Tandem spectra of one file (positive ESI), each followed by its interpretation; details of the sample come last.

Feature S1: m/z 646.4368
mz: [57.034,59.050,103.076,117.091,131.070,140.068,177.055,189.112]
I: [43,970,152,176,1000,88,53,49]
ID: Best ion formula, uncertain: C30H64NO13+. (p = 0.72). RT = 4.1 min.
Annotated peaks: 189.112: C9H17O4+; 177.055: C10H9O3+; 131.070: C6H11O3+; 117.091: C6H13O2+; 103.076: C5H11O2+; 59.050: C3H7O+; 57.034: C3H5O+

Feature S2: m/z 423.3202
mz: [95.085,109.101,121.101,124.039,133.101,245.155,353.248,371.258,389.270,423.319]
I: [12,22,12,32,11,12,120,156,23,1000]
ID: Best ion formula, uncertain: C24H43N2O4+. This scan alone may not settle the call. RT = 4.1 min

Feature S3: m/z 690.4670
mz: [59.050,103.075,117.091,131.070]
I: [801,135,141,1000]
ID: By mass alone: 59.050 C3H7O+. Ranked ion formulas (unconfirmed): C36H69NO9P+ (80% of fragment height). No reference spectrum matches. RT = 4.1 min

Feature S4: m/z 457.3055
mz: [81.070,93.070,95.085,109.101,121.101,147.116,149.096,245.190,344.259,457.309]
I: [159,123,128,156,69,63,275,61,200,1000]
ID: By mass alone: 147.116 C11H15+, 121.101 C9H13+, 109.101 C8H13+, 95.085 C7H11+, 93.070 C7H9+, 81.070 C6H9+. Ranked ion formulas (unconfirmed): C27H41N2O4+ (96% of fragment height). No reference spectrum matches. RT = 4.1 min

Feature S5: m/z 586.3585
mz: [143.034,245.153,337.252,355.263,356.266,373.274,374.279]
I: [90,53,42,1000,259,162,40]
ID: C30H52NO10+; most likely C30H48O10 as [M+NH4]+. No structure assigned. Much of the strong signal is not assigned to this ion. RT = 4.2 min

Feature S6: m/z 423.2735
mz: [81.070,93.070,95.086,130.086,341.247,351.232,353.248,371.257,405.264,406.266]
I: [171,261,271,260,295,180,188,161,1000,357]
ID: Precursor loses H2O to 405.264. By mass alone: 95.086 C7H11+, 93.070 C7H9+, 81.070 C6H9+. Formula: undetermined. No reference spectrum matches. RT = 4.2 min

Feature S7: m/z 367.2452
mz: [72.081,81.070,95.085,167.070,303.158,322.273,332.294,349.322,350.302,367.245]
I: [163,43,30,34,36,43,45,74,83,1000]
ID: Best ion formula, uncertain: C21H35O5+. This scan alone may not settle the call. RT = 4.2 min

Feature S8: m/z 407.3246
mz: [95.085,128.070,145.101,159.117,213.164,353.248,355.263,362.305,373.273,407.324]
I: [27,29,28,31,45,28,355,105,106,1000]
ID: Precursor loses CH3NO to 362.305. By mass alone: 159.117 C12H15+, 145.101 C11H13+, 95.085 C7H11+. Ranked ion formulas (unconfirmed): C24H43N2O3+ (57% of fragment height). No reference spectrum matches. RT = 4.2 min

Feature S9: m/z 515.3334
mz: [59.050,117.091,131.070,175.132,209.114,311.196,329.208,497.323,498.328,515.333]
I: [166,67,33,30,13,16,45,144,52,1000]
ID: C29H48NaO6+; most likely C29H48O6 as [M+Na]+. No structure assigned. (p = 0.80). RT = 4.2 min.
Annotated peaks: 515.333: C29H48NaO6+ (precursor); 497.323: C29H46NaO5+; 329.208: C19H30NaO3+; 209.114: C10H18NaO3+; 175.132: C9H19O3+; 131.070: C6H11O3+; 117.091: C6H13O2+; 59.050: C3H7O+

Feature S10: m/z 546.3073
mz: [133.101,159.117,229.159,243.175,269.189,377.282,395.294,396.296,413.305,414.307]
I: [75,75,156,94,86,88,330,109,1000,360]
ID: Best ion formula, uncertain: C27H48NO8S+. RT = 4.2 min

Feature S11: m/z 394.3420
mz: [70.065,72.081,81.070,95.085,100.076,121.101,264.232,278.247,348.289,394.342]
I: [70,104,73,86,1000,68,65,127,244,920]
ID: C23H44N3O2+; most likely C23H43N3O2 as [M+H]+. No structure assigned. This scan alone may not settle the call. (p = 0.73). RT = 4.2 min.
Annotated peaks: 394.342: C23H44N3O2+ (precursor); 348.289: C22H38NO2+; 278.247: C18H32NO+; 264.232: C17H30NO+; 121.101: C9H13+; 100.076: C5H10NO+; 95.085: C7H11+; 81.070: C6H9+; 72.081: C4H10N+; 70.065: C4H8N+
Chance of each structure for C23H43N3O2 [M+H]+: CCCCCC=CCC=CCCCC(=O)NCCCCNCCCNC(C)=O (in silico), p=0.10; something else, p=0.90

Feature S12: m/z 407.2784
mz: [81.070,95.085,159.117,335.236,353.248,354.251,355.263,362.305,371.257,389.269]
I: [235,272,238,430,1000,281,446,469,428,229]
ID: C24H39O5+; most likely C24H38O5 as [M+H]+. No structure assigned. (p = 0.85). RT = 4.2 min.
Annotated peaks: 389.269: C24H37O4+; 371.257: C24H35O3+; 353.248: C24H33O2+; 335.236: C24H31O+; 159.117: C12H15+; 95.085: C7H11+; 81.070: C6H9+
Chance of each structure for C24H38O5 [M+H]+: 3-Dehydrocholic acid, CC(CCC(=O)O)C1CCC2C3C(O)CC4CC(=O)CCC4(C)C3CC(O)C12C, p=0.18; 6alpha,7alpha-Dihydroxy-3-oxo-5beta-cholan-24-oic Acid, CC(CCC(=O)O)C1CCC2C3C(O)C(O)C4CC(=O)CCC4(C)C3CCC12C, p=0.08; CC(CCC(=O)O)C1CCC2C3C(O)CC4CC(O)CCC4(C)C3C(=O)CC12C, p=0.04; CC(CCC(=O)O)C1CC(=O)C2C3CCC4CC(O)CCC4(C)C3CC(O)C12C, p=0.03; something else, p=0.67

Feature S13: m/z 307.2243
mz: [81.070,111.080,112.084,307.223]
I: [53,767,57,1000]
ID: By mass alone: 81.070 C6H9+. Ranked ion formulas (unconfirmed): C19H31O3+ (70% of fragment height). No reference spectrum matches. RT = 4.2 min

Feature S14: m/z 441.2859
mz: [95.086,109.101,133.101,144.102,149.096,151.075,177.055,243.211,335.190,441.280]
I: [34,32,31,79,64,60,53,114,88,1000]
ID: By mass alone: 133.101 C10H13+, 109.101 C8H13+, 95.086 C7H11+. Formula: undetermined. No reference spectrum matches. RT = 4.3 min

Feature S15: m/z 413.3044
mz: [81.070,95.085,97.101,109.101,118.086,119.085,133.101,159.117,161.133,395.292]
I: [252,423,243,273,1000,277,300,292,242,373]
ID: By mass alone: 161.133 C12H17+, 159.117 C12H15+, 133.101 C10H13+, 119.085 C9H11+, 118.086 C5H12NO2+, 109.101 C8H13+, 97.101 C7H13+, 95.085 C7H11+, 81.070 C6H9+. Formula: undetermined. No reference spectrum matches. RT = 4.3 min

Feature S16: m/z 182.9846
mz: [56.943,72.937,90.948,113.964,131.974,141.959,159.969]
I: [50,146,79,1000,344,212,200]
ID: Reads as inorganic or metal-containing ion. (p = 0.80). RT = 4.3 min

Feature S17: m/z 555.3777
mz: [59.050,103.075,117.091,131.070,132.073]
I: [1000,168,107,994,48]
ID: By mass alone: 59.050 C3H7O+. Ranked ion formulas (unconfirmed): C33H51N2O5+ (80% of fragment height). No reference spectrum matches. RT = 4.3 min

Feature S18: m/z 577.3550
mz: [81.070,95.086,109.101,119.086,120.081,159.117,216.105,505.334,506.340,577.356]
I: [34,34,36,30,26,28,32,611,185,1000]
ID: Best ion formula, uncertain: C27H54NaO11+. This scan alone may not settle the call. (p = 0.73). RT = 4.3 min.
Annotated peaks: 577.356: C27H54NaO11+ (precursor); 159.117: C12H15+; 119.086: C9H11+; 109.101: C8H13+; 95.086: C7H11+; 81.070: C6H9+
Chance of each structure for C27H54O11 [M+Na]+: CCCCCCCCOCCOCCOCCOCCOCCOCCOCCOCCOCCC(=O)O, p=0.32; something else, p=0.68

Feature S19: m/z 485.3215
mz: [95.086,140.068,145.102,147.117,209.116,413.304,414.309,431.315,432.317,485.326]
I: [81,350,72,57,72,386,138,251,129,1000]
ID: By mass alone: 147.117 C11H15+, 145.102 C11H13+, 95.086 C7H11+. Formula: undetermined. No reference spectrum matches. RT = 4.3 min

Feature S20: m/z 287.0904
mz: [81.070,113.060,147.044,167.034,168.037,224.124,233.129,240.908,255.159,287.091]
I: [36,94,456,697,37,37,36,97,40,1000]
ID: [M+H]+ of C16H14O5, probably Sakuranetin, COc1cc(O)c2c(c1)OC(c1ccc(O)cc1)CC2=O. (p = 0.71). RT = 4.3 min.
Annotated peaks: 287.091: C16H15O5+ (precursor); 167.034: C8H7O4+; 147.044: C9H7O2+; 113.060: C6H9O2+; 81.070: C6H9+
Chance of each structure for C16H14O5 [M+H]+: Sakuranetin, COc1cc(O)c2c(c1)OC(c1ccc(O)cc1)CC2=O, p=0.71; something else, p=0.29

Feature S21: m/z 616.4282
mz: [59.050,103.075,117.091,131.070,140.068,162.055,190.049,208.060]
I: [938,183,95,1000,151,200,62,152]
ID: Best ion formula, uncertain: C29H62NO12+. (p = 0.72). RT = 4.4 min.
Annotated peaks: 208.060: C10H10NO4+; 190.049: C10H8NO3+; 162.055: C9H8NO2+; 131.070: C6H11O3+; 117.091: C6H13O2+; 103.075: C5H11O2+; 59.050: C3H7O+

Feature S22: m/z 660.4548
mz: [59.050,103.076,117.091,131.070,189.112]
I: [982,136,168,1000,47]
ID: By mass alone: 103.076 C5H11O2+, 59.050 C3H7O+. Formula: undetermined. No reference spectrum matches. RT = 4.4 min

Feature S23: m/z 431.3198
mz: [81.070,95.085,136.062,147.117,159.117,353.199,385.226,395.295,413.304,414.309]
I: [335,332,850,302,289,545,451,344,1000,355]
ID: Best ion formula, uncertain: C23H44NO6+. The selected precursor is its M+1 isotope peak. (p = 0.66). RT = 4.4 min

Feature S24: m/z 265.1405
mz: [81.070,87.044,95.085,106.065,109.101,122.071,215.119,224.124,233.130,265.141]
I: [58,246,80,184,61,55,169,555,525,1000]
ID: Composition C13H22NaO4+; not identified further. This ion alone may not settle the call. Much of the strong signal is not assigned to this ion. RT = 4.4 min

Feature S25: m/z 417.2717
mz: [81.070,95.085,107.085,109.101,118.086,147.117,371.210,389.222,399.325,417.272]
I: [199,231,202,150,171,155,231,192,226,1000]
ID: Best ion formula, uncertain: C24H37N2O4+. This ion alone may not settle the call. (p = 0.61). RT = 4.4 min.
Annotated peaks: 417.272: C24H37N2O4+ (precursor); 371.210: C22H29NO4+•; 147.117: C11H15+; 118.086: C5H12NO2+; 109.101: C8H13+; 107.085: C8H11+; 95.085: C7H11+; 81.070: C6H9+

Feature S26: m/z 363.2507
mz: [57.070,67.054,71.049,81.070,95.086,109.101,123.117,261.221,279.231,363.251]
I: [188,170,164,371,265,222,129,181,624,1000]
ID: By mass alone: 123.117 C9H15+, 109.101 C8H13+, 95.086 C7H11+, 81.070 C6H9+, 67.054 C5H7+, 57.070 C4H9+. Ranked ion formulas (unconfirmed): C22H35O4+ (100% of fragment height). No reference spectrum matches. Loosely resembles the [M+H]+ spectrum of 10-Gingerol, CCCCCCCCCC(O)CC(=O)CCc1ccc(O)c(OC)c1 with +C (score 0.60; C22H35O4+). RT = 4.4 min

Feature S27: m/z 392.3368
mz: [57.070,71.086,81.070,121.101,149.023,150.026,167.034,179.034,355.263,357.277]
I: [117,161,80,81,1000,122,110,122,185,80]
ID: By mass alone: 121.101 C9H13+, 81.070 C6H9+, 71.086 C5H11+, 57.070 C4H9+. Formula: undetermined. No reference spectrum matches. RT = 4.4 min

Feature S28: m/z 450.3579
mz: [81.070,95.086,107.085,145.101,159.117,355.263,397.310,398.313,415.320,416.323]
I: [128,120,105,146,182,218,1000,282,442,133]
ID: C27H48NO4+; most likely C27H44O4 as [M+NH4]+. No structure assigned. (p = 0.90). RT = 4.4 min.
Annotated peaks: 415.320: C27H43O3+; 397.310: C27H41O2+; 355.263: C24H35O2+; 159.117: C12H15+; 145.101: C11H13+; 107.085: C8H11+; 95.086: C7H11+; 81.070: C6H9+
Chance of each structure for C27H44O4 [M+NH4]+: 3beta,7alpha-Dihydroxy-5-cholestenoate, CC(CCCC(C)C1CCC2C3C(O)C=C4CC(O)CCC4(C)C3CCC12C)C(=O)O, p=0.17; CC(CCCC(C)C1CCC2C3=CCC4CC(O)CCC4(C)C3CC(O)C21C)C(=O)O (in silico), p=0.03; something else, p=0.80

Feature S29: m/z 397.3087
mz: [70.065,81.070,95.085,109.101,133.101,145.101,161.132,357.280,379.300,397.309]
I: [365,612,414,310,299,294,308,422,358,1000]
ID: By mass alone: 161.132 C12H17+, 145.101 C11H13+, 133.101 C10H13+, 109.101 C8H13+, 95.085 C7H11+, 81.070 C6H9+, 70.065 C4H8N+. Often a marker: 70.065 (proline immonium); isomers are possible. Formula: undetermined. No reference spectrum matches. RT = 4.4 min

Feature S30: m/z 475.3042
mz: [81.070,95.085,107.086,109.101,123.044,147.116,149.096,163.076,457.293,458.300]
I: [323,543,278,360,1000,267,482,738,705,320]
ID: Best ion formula, uncertain: C26H44NaO6+. This ion alone may not settle the call. (p = 0.51). RT = 4.4 min.
Annotated peaks: 458.300: C26H43NaO5+•; 457.293: C26H42NaO5+; 163.076: C10H11O2+; 149.096: C10H13O+; 147.116: C11H15+; 123.044: C7H7O2+; 109.101: C8H13+; 107.086: C8H11+; 95.085: C7H11+; 81.070: C6H9+

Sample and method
Sample origin: Mus musculus
MS platform: Q Exactive
Strain: C57BL/6N
Method: C18 UHPLC, Q Exactive, positive mode
Material: feces
Data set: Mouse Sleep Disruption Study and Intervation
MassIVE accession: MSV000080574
